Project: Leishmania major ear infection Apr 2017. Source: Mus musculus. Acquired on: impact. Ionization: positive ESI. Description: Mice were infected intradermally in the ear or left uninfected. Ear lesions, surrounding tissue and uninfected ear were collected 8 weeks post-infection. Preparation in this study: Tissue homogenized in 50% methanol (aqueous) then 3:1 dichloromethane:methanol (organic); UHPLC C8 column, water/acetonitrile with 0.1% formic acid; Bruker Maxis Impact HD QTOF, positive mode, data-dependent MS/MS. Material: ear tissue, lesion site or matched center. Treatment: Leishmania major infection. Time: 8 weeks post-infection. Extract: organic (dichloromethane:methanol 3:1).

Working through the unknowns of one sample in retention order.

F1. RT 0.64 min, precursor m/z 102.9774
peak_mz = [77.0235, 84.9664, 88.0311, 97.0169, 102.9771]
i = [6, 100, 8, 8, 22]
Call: Reads as inorganic or metal-containing ion. A better scan would help confirm this. Estimated probability 0.74.

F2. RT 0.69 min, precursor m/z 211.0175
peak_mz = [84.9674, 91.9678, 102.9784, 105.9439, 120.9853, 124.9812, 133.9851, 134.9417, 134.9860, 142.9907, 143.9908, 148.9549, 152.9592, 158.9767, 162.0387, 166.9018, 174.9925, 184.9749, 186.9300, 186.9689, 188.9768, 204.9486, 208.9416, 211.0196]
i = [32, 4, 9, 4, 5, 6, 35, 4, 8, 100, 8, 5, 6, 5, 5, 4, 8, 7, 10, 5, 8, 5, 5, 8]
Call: Reads as inorganic or metal-containing ion. A better scan would help confirm this. Estimated probability 0.67.

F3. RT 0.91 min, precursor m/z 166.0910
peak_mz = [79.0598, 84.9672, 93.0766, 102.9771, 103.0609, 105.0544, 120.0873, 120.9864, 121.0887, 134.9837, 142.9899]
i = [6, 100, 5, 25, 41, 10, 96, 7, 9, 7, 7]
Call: Precursor loses CH2O2 to 120.0873.
